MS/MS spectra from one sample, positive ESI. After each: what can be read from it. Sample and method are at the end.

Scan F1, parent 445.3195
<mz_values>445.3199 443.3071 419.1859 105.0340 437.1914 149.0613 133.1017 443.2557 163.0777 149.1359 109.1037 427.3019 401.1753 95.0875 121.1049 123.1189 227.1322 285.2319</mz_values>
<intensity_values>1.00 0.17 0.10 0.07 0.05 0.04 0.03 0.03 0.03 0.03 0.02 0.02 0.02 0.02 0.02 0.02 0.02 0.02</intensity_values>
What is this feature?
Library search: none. Formula: undetermined. By mass alone: 123.1189 C9H15+, 95.0875 C7H11+. Retention time: 6.6 min.

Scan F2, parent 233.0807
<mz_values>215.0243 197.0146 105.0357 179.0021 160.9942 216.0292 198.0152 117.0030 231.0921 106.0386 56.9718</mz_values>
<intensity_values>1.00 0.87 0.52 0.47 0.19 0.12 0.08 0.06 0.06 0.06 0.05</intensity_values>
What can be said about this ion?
The ion is C11H14NaO4+. This ion alone may not settle the call. Some main peaks are unassigned, so the spectrum may be mixed. Retention time: 6.7 min.

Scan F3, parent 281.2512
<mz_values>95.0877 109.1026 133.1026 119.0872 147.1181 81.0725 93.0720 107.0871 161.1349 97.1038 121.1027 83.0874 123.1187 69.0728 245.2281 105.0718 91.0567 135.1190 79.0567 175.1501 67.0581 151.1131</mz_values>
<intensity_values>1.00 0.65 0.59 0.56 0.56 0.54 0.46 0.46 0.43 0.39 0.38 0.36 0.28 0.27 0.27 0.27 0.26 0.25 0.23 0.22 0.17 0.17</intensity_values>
<assignment>"" "C8H13+" "C10H13+" "C9H11+" "C11H15+" "" "" "C8H11+" "" "" "C9H13+" "C6H11+" "C9H15+" "" "C18H29+ (2 H2O lost)" "C8H9+" "" "C10H15+" "" "" "" "C10H15O+"</assignment>
What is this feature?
The ion is C18H33O2+. Likely class: Fatty Acyls. Estimated probability 1.00. Retention time: 6.7 min.

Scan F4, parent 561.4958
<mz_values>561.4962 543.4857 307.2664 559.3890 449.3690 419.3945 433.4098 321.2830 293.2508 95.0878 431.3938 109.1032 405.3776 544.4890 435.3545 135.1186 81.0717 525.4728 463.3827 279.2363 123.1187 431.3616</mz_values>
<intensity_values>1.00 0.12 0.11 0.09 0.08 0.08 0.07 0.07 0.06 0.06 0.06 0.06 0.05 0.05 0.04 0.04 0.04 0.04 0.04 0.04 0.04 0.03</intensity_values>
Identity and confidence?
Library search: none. Formula: undetermined. Losses from the precursor: H2O to 543.4857, 2 H2O to 525.4728. By mass alone: 135.1186 C10H15+, 123.1187 C9H15+, 109.1032 C8H13+, 81.0717 C6H9+. Retention time: 6.8 min.

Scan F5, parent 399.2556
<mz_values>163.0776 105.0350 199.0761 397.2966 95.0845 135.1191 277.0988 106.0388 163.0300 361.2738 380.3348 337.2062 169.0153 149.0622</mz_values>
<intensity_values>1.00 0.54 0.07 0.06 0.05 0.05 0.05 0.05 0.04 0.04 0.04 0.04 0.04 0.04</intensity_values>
<assignment>"C10H11O2+" "C7H5O+" "" "" "C7H11+" "C10H15+" "" "" "" "" "" "" "" ""</assignment>
What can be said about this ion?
Tentatively Tri(butoxyethyl)phosphate, CCCCOCCOP(=O)(OCCOCCCC)OCCOCCCC (C18H39O7P, [M+H]+). This scan alone may not settle the call. Estimated probability 0.65. Retention time: 6.9 min.
Chance of each structure for C18H39O7P [M+H]+: 0.69 Tri(butoxyethyl)phosphate, CCCCOCCOP(=O)(OCCOCCCC)OCCOCCCC; 0.03 tris[1-(2-methylpropoxy)ethyl] phosphate, CC(C)COC(C)OP(=O)(OC(C)OCC(C)C)OC(C)OCC(C)C; 0.03 tris[2-(2-methylpropoxy)ethyl] phosphate, CC(C)COCCOP(=O)(OCCOCC(C)C)OCCOCC(C)C; 0.25 none of these

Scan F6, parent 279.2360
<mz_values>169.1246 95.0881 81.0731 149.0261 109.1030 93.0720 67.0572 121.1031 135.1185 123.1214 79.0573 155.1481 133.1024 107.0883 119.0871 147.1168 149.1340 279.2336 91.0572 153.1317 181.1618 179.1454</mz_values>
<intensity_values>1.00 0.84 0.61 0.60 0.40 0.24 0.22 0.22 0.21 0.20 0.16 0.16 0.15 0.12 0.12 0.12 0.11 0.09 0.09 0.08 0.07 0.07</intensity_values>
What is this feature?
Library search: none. Formula: undetermined. By mass alone: 169.1246 C10H17O2+, 149.1340 C11H17+, 135.1185 C10H15+, 121.1031 C9H13+, 109.1030 C8H13+, 93.0720 C7H9+. Retention time: 7.0 min.

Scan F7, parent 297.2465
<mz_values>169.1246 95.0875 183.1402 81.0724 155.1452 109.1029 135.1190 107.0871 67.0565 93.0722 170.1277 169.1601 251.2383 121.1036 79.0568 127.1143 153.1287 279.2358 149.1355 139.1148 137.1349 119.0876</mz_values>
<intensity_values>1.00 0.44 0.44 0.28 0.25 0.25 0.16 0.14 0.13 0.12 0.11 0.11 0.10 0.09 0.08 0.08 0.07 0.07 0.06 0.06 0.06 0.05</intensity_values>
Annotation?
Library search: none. Formula: undetermined. By mass alone: 169.1246 C10H17O2+, 155.1452 C10H19O+, 135.1190 C10H15+, 109.1029 C8H13+, 107.0871 C8H11+, 95.0875 C7H11+. Retention time: 7.1 min.

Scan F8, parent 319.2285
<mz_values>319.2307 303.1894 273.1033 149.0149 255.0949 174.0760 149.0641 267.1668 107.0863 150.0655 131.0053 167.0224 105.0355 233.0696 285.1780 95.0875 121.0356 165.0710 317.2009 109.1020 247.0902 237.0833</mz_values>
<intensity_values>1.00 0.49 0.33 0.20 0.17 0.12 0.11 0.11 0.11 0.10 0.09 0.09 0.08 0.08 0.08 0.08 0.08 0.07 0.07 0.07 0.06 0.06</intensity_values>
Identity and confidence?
Ion formula probably C20H31O3+. This scan alone may not settle the call. Some main peaks are unassigned, so the spectrum may be mixed. Retention time: 7.1 min.

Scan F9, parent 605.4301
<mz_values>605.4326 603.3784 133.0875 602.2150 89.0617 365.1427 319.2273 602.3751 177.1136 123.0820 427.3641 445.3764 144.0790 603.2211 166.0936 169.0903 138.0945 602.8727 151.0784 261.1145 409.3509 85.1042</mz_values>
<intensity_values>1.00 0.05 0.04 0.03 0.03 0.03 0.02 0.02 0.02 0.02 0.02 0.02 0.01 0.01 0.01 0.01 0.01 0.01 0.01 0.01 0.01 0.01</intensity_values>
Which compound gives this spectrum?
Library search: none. Formula: undetermined. By mass alone: 89.0617 C4H9O2+. Retention time: 7.1 min.

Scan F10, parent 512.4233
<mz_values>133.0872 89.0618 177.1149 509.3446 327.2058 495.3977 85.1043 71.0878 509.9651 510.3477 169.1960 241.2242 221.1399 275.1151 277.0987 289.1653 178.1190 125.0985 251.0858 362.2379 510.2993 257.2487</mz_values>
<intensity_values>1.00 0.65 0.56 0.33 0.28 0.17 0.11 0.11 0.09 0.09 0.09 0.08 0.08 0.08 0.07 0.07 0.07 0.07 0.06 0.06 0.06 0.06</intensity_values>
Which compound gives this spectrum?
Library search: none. Formula: undetermined. Losses from the precursor: NH3 to 495.3977. By mass alone: 169.1960 C12H25+, 89.0618 C4H9O2+. Retention time: 7.2 min.

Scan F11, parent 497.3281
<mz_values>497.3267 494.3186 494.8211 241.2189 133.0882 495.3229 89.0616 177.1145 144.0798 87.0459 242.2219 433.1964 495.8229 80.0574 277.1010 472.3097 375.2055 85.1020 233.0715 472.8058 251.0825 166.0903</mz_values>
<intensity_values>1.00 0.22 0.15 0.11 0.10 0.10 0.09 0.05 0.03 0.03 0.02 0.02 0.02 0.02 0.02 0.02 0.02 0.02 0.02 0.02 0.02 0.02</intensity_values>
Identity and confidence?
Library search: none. Formula: undetermined. By mass alone: 89.0616 C4H9O2+, 87.0459 C4H7O2+, 85.1020 C6H13+. Retention time: 7.2 min.

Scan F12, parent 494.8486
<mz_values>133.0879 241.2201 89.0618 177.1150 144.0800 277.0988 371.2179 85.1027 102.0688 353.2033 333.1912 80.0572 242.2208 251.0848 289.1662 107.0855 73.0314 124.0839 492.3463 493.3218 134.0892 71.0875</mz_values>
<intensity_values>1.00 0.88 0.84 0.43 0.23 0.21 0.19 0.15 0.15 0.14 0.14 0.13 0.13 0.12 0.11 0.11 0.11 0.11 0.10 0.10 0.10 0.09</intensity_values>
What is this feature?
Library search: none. Formula: undetermined. By mass alone: 89.0618 C4H9O2+, 85.1027 C6H13+, 71.0875 C5H11+. Retention time: 7.2 min.

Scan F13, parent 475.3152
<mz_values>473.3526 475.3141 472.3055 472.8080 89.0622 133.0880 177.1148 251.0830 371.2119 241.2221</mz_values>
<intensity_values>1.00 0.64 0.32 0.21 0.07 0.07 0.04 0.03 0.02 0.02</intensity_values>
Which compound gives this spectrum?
Ion formula probably C27H43N2O5+. The call may need more than this one scan. Some main peaks are unassigned, so the spectrum may be mixed. Retention time: 7.2 min.

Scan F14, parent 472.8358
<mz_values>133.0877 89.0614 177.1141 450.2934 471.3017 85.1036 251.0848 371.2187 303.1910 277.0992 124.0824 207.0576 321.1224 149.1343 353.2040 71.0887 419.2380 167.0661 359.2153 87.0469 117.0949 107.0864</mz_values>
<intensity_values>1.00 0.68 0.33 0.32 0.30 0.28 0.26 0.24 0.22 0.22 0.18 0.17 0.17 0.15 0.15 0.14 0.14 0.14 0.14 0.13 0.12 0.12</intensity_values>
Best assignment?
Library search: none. Formula: undetermined. By mass alone: 149.1343 C11H17+, 107.0864 C8H11+, 89.0614 C4H9O2+. Retention time: 7.2 min.

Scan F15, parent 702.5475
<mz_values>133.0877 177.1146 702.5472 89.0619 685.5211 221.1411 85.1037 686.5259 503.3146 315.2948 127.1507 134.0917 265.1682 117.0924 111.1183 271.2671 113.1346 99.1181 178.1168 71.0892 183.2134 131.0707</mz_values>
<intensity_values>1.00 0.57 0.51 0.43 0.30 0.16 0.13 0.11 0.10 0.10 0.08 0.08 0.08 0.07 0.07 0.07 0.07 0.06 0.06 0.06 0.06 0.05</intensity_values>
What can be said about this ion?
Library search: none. Formula: undetermined. Losses from the precursor: NH3 to 685.5211. By mass alone: 113.1346 C8H17+, 111.1183 C8H15+, 99.1181 C7H15+. Retention time: 7.2 min.

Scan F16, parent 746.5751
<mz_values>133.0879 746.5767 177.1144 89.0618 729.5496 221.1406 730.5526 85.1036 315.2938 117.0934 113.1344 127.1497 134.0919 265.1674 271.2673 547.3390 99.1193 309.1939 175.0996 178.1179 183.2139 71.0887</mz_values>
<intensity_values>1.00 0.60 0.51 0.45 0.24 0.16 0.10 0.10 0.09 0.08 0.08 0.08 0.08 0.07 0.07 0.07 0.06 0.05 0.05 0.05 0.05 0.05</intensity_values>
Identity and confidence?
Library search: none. Formula: undetermined. Losses from the precursor: NH3 to 729.5496. By mass alone: 127.1497 C9H19+, 113.1344 C8H17+, 89.0618 C4H9O2+. Retention time: 7.3 min.

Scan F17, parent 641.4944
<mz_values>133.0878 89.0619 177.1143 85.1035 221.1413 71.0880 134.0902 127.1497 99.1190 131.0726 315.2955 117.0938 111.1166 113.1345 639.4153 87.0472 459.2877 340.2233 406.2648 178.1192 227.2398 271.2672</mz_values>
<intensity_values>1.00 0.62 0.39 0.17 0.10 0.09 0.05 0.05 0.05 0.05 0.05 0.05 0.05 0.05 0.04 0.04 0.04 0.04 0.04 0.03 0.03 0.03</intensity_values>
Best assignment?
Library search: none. Formula: undetermined. By mass alone: 127.1497 C9H19+, 99.1190 C7H15+. Retention time: 7.3 min.

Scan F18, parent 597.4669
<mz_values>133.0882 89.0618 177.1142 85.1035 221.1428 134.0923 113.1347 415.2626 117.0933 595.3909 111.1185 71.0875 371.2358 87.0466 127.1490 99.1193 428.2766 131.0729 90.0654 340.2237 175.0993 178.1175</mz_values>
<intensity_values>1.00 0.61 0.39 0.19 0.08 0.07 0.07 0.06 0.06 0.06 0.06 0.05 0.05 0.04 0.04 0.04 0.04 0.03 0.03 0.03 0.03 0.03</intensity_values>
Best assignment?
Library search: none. Formula: undetermined. By mass alone: 111.1185 C8H15+, 89.0618 C4H9O2+, 71.0875 C5H11+. Retention time: 7.3 min.

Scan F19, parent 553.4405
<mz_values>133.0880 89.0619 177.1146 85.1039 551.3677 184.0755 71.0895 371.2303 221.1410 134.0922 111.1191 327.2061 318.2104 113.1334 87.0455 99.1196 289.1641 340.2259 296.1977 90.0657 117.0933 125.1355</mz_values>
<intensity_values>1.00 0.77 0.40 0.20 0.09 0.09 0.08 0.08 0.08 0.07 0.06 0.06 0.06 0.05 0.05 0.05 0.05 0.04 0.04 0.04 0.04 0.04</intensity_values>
<assignment>"" "" "" "" "" "C12H10NO+" "" "" "" "" "" "" "" "C8H17+" "C4H7O2+" "" "C14H25O6+" "" "" "" "" ""</assignment>
What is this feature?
Ion formula probably C28H61N2O8+. This ion alone may not settle the call. Estimated probability 0.89. Retention time: 7.3 min.

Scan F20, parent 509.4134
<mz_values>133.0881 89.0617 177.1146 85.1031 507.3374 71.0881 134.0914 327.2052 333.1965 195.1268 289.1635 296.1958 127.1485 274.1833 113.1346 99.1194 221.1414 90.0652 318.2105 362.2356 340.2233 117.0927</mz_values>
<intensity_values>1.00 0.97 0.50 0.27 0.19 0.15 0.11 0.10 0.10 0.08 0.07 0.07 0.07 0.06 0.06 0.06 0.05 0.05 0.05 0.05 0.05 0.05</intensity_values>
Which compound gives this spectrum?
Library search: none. Formula: undetermined. By mass alone: 127.1485 C9H19+, 113.1346 C8H17+, 89.0617 C4H9O2+, 85.1031 C6H13+. Retention time: 7.3 min.

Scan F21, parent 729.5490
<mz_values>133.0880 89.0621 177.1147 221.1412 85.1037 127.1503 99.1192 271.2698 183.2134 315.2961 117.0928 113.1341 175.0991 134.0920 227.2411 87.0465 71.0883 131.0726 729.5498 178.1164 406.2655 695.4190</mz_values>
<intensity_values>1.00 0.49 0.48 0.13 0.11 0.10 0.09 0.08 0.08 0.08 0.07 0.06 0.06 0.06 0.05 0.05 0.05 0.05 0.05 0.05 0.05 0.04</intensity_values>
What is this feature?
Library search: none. Formula: undetermined. By mass alone: 127.1503 C9H19+, 113.1341 C8H17+. Retention time: 7.3 min.

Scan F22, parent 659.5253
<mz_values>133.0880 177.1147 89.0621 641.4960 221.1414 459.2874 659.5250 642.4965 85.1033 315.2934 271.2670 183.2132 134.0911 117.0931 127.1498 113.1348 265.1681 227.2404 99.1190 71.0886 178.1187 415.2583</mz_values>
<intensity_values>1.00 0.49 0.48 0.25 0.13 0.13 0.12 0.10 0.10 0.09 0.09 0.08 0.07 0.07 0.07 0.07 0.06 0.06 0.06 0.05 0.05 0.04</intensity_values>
<assignment>"" "" "" "" "" "" "precursor" "" "C6H13+" "C19H39O3+" "C17H35O2+" "C13H27+" "" "C6H13O2+" "C9H19+" "" "C12H25O6+" "" "" "" "" ""</assignment>
Identity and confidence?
Ion formula probably C39H72NaO6+. Retention time: 7.3 min.

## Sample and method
Source: Homo sapiens
Mass spectrometer: maXis
Preparation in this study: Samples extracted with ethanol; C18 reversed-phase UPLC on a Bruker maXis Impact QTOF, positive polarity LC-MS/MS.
Material: oral cavity swab
Clinical group: healthy late preterm infant
Method: C18 RP-UPLC maXis Impact positive mode
Keywords: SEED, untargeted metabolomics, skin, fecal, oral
